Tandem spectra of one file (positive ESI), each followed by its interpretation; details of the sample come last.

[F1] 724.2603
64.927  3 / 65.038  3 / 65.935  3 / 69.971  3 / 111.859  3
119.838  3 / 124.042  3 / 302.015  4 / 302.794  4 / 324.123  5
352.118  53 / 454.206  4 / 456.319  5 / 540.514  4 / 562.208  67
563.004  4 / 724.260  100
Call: Ion formula probably C37H42NO14+. This ion alone may not settle the call. Estimated probability 0.62. Retention time: 4.7 min.
Peaks: 65.038: C5H5+; 302.015: C10H8NO10+; 324.123: C19H18NO4+; 352.118: C20H18NO5+; 454.206: C22H32NO9+; 562.208: C31H32NO9+ (loss of C6H10O5); 724.260: C37H42NO14+ precursor

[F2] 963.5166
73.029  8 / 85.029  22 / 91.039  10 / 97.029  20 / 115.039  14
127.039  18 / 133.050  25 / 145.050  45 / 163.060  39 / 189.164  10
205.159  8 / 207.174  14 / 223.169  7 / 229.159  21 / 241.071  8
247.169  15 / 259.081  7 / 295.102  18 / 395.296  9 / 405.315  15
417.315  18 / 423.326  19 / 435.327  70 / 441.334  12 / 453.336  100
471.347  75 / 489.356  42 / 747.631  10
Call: Tentatively CC1(C)CC2C3=CCC4C5(C)CCC(OC6OC(COC7OCC(O)C(O)C7O)C(O)C(O)C6OC6OC(CO)C(O)C(O)C6O)C(C)(C)C5CCC4(C)C3(C)C(O)C(O)C2(CO)C(O)C1O or a related isomer (C47H78O20, [M+H]+). Class: Prenol lipids. Estimated probability 0.51. Retention time: 4.7 min.
Peaks: 73.029: C3H5O2+; 85.029: C4H5O2+; 91.039: C3H7O3+; 97.029: C5H5O2+; 115.039: C5H7O3+; 127.039: C6H7O3+; 133.050: C5H9O4+; 145.050: C6H9O4+; 163.060: C6H11O5+; 205.159: C14H21O+; 207.174: C14H23O+; 223.169: C14H23O2+; 229.159: C16H21O+; 241.071: C11H13O6+; 247.169: C16H23O2+; 259.081: C11H15O7+; 295.102: C11H19O9+; 395.296: C27H39O2+; 405.315: C29H41O+; 417.315: C30H41O+; 423.326: C29H43O2+; 435.327: C30H43O2+; 453.336: C30H45O3+; 471.347: C30H47O4+; 489.356: C30H49O5+

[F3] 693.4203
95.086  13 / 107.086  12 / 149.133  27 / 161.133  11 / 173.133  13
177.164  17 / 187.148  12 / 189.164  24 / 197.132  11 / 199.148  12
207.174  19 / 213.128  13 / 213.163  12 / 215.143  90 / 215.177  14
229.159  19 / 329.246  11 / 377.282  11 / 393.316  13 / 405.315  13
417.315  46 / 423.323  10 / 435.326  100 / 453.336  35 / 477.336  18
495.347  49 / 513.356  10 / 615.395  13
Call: Ion C38H61O11+, likely [M+H]+ of C38H60O11; structure open. Estimated probability 0.70. Retention time: 4.8 min.
Peaks: 95.086: C7H11+; 107.086: C8H11+; 161.133: C12H17+; 177.164: C13H21+; 187.148: C14H19+; 197.132: C15H17+; 199.148: C15H19+; 207.174: C14H23O+; 213.128: C15H17O+; 213.163: C16H21+; 215.143: C15H19O+; 229.159: C16H21O+; 393.316: C28H41O+; 405.315: C29H41O+; 435.326: C30H43O2+; 453.336: C30H45O3+; 495.347: C32H47O4+ (loss of C6H14O7); 513.356: C32H49O5+ (loss of C6H12O6)

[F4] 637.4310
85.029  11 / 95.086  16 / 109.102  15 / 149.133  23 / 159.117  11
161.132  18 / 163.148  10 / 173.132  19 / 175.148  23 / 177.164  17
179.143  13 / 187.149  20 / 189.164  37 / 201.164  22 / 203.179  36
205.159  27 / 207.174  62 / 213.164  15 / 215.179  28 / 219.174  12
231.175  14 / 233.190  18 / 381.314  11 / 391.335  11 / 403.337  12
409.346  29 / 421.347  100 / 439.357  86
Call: Ion C36H61O9+, likely [M+H]+ of C36H60O9; structure open. Class: Prenol lipids. Estimated probability 0.82. Retention time: 4.8 min.
Peaks: 85.029: C4H5O2+; 95.086: C7H11+; 109.102: C8H13+; 161.132: C12H17+; 163.148: C12H19+; 175.148: C13H19+; 177.164: C13H21+; 179.143: C12H19O+; 187.149: C14H19+; 201.164: C15H21+; 203.179: C15H23+; 205.159: C14H21O+; 207.174: C14H23O+; 213.164: C16H21+; 215.179: C16H23+; 219.174: C15H23O+; 231.175: C16H23O+; 233.190: C16H25O+; 381.314: C27H41O+; 409.346: C29H45O+; 439.357: C30H47O2+ (loss of C6H14O7)

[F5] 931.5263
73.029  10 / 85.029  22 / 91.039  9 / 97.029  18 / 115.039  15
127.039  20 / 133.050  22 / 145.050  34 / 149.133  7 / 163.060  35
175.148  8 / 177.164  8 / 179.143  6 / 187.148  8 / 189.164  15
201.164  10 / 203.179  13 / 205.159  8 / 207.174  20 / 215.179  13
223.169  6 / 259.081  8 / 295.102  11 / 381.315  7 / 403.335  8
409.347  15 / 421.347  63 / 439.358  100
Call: Tentatively CC1(C)CCC2(CO)C(O)CC3(C)C(=CCC4C5(C)CCC(OC6OCC(O)C(O)C6OC6OC(CO)C(OC7OC(CO)C(O)C(O)C7O)C(O)C6O)C(C)(CO)C5CCC43C)C2C1 or a related isomer (C47H78O18, [M+H]+). Estimated probability 0.52. Retention time: 4.9 min.
Peaks: 73.029: C3H5O2+; 85.029: C4H5O2+; 91.039: C3H7O3+; 97.029: C5H5O2+; 115.039: C5H7O3+; 127.039: C6H7O3+; 133.050: C5H9O4+; 145.050: C6H9O4+; 163.060: C6H11O5+; 175.148: C13H19+; 177.164: C13H21+; 179.143: C12H19O+; 187.148: C14H19+; 201.164: C15H21+; 203.179: C15H23+; 205.159: C14H21O+; 207.174: C14H23O+; 215.179: C16H23+; 223.169: C14H23O2+; 259.081: C11H15O7+; 295.102: C11H19O9+; 381.315: C27H41O+; 403.335: C30H43+; 409.347: C29H45O+; 421.347: C30H45O+; 439.358: C30H47O2+

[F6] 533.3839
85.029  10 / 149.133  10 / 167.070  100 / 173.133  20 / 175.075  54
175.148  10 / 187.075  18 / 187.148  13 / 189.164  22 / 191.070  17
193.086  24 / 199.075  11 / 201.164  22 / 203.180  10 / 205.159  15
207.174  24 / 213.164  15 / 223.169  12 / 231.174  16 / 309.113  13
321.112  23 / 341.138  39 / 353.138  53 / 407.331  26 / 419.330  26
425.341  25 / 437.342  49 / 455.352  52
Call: Ion formula probably C32H53O6+. Class: Prenol lipids. Estimated probability 0.80. Retention time: 4.9 min.
Peaks: 85.029: C4H5O2+; 167.070: C9H11O3+; 175.075: C11H11O2+; 175.148: C13H19+; 187.075: C12H11O2+; 187.148: C14H19+; 191.070: C11H11O3+; 193.086: C11H13O3+; 199.075: C13H11O2+; 201.164: C15H21+; 203.180: C15H23+; 205.159: C14H21O+; 207.174: C14H23O+; 213.164: C16H21+; 223.169: C14H23O2+; 231.174: C16H23O+; 407.331: C29H43O+ (loss of C3H10O5); 419.330: C30H43O+ (loss of C2H10O5); 425.341: C29H45O2+ (loss of C3H8O4); 437.342: C30H45O2+ (loss of C2H8O4); 455.352: C30H47O3+ (loss of C2H6O3)

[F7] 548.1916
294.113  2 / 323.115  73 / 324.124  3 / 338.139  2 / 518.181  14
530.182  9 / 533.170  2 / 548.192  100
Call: Ion formula probably C30H30NO9+. Estimated probability 0.53. Retention time: 4.9 min.
Peaks: 323.115: C19H17NO4+•; 324.124: C19H18NO4+; 518.181: C29H28NO8+ (loss of CH2O); 530.182: C30H28NO8+ (loss of H2O); 548.192: C30H30NO9+ precursor
Candidates for C30H29NO9 [M+H]+, with the chance of each: COCOc1cc2c(cc1C(=O)C(c1ccc(OC)c(OC)c1)c1nccc3cc(OC)c(OC)cc13)OCO2 0.37; something else 0.63

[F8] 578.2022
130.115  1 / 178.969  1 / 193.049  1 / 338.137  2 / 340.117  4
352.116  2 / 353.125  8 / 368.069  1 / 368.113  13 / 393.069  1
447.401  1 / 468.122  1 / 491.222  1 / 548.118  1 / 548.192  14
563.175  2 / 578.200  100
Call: Neutral losses: CH2O to 548.192. Ranked ion formulas (unconfirmed): C31H32NO10+ (score 0.57, explains 80%). Top candidate: [M+H]+ of C31H31NO10. If C31H32NO10+: peaks explained: 548.192 C30H30NO9+, 368.113 C20H18NO6+, 340.117 C19H18NO5+, 338.137 C20H20NO4+, 193.049 C10H9O4+. Retention time: 4.9 min.

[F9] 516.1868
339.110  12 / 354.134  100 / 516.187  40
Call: Ion formula probably C26H30NO10+. Estimated probability 0.67. Retention time: 5.0 min.
Peaks: 339.110: C19H17NO5+•; 354.134: C20H20NO5+ (loss of C6H10O5); 516.187: C26H30NO10+ precursor

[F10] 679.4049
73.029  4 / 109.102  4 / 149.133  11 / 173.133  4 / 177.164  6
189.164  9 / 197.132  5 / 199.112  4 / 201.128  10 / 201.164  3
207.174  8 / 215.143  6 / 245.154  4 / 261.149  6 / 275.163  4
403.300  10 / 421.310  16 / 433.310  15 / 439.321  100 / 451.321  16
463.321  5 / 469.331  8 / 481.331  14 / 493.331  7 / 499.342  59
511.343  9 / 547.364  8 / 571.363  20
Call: Ion C37H59O11+, likely [M+H]+ of C37H58O11; structure open. Estimated probability 0.74. Retention time: 5.1 min.
Peaks: 73.029: C3H5O2+; 177.164: C13H21+; 197.132: C15H17+; 201.128: C14H17O+; 207.174: C14H23O+; 215.143: C15H19O+; 261.149: C16H21O3+; 421.310: C29H41O2+; 439.321: C29H43O3+; 451.321: C30H43O3+; 469.331: C30H45O4+; 481.331: C31H45O4+ (loss of C6H14O7); 499.342: C31H47O5+ (loss of C6H12O6); 511.343: C32H47O5+ (loss of C5H12O6); 547.364: C32H51O7+ (loss of C5H8O4); 571.363: C34H51O7+ (loss of C3H8O4)

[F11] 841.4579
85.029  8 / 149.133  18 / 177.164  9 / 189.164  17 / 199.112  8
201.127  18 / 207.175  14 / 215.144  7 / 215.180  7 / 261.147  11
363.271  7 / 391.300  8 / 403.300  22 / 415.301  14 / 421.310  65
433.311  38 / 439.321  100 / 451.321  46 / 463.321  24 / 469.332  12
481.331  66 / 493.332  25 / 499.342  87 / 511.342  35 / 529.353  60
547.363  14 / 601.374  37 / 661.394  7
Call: Ion C43H69O16+, likely [M+H]+ of C43H68O16; structure open. Estimated probability 0.85. Retention time: 5.1 min.
Peaks: 85.029: C4H5O2+; 177.164: C13H21+; 199.112: C14H15O+; 201.127: C14H17O+; 207.175: C14H23O+; 215.144: C15H19O+; 215.180: C16H23+; 391.300: C28H39O+; 403.300: C29H39O+; 415.301: C30H39O+; 421.310: C29H41O2+; 433.311: C30H41O2+; 439.321: C29H43O3+; 451.321: C30H43O3+; 463.321: C31H43O3+; 469.332: C30H45O4+; 481.331: C31H45O4+; 493.332: C32H45O4+; 499.342: C31H47O5+; 511.342: C32H47O5+; 529.353: C32H49O6+; 547.363: C32H51O7+; 601.374: C35H53O8+; 661.394: C37H57O10+ (loss of C6H12O6)

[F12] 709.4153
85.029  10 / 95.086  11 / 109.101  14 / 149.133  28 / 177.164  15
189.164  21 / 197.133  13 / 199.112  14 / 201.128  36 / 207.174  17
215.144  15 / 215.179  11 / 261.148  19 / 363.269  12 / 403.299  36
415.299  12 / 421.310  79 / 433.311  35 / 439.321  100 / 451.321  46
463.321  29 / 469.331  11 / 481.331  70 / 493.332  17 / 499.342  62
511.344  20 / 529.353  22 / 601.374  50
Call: Ion C38H61O12+, likely [M+H]+ of C38H60O12; structure open. Class: Prenol lipids. Estimated probability 0.76. Retention time: 5.1 min.
Peaks: 85.029: C4H5O2+; 95.086: C7H11+; 109.101: C8H13+; 177.164: C13H21+; 197.133: C15H17+; 199.112: C14H15O+; 201.128: C14H17O+; 207.174: C14H23O+; 215.144: C15H19O+; 215.179: C16H23+; 261.148: C16H21O3+; 363.269: C26H35O+; 421.310: C29H41O2+; 439.321: C29H43O3+; 451.321: C30H43O3+; 469.331: C30H45O4+; 481.331: C31H45O4+; 499.342: C31H47O5+; 511.344: C32H47O5+ (loss of C6H14O7); 529.353: C32H49O6+ (loss of C6H12O6); 601.374: C35H53O8+ (loss of C3H8O4)

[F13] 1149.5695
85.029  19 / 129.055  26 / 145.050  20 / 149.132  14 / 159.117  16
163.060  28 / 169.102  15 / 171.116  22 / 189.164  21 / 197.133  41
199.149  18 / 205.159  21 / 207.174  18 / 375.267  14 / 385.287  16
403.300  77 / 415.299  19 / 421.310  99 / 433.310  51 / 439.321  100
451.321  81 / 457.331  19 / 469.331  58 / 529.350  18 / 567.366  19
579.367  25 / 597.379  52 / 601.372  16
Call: Tentatively CC(=O)OC1CC(C)(C)CC2C3=CCC4C5(C)CCC(OC6OC(C(=O)O)C(O)C(OC7OCC(O)C(O)C7OC7OC(CO)C(O)C(O)C7O)C6OC6OC(CO)C(O)C(O)C6O)C(C)(C)C5CCC4(C)C3(C)CC(O)C12CO or a related isomer (C55H88O25, [M+H]+). Estimated probability 0.50. Retention time: 5.3 min.
Peaks: 85.029: C4H5O2+; 129.055: C6H9O3+; 145.050: C6H9O4+; 163.060: C6H11O5+; 169.102: C13H13+; 171.116: C13H15+; 197.133: C15H17+; 199.149: C15H19+; 205.159: C14H21O+; 207.174: C14H23O+; 375.267: C27H35O+; 403.300: C29H39O+; 415.299: C30H39O+; 421.310: C29H41O2+; 433.310: C30H41O2+; 439.321: C29H43O3+; 451.321: C30H43O3+; 457.331: C29H45O4+; 469.331: C30H45O4+

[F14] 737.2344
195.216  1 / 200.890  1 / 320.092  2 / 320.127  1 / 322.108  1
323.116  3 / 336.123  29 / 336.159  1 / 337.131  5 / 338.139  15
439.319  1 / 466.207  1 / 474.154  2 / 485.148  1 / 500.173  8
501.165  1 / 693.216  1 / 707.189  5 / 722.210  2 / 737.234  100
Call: Ranked ion formulas (unconfirmed): C40H37N2O12+ (score 0.11, explains 86%). Retention time: 5.4 min.

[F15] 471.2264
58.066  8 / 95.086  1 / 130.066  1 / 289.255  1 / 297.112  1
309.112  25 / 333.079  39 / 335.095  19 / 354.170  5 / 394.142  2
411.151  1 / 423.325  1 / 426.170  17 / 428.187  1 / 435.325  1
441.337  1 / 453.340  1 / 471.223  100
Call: Neutral losses: C2H7N to 426.170. Small ions: 58.066 C3H8N+. Retention time: 5.4 min.

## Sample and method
Sample origin: Jeffersonia diphylla
Mass spectrometer: Orbitrap Fusion
Setting: botanical garden, adult live plants
Material: stem
Dataset: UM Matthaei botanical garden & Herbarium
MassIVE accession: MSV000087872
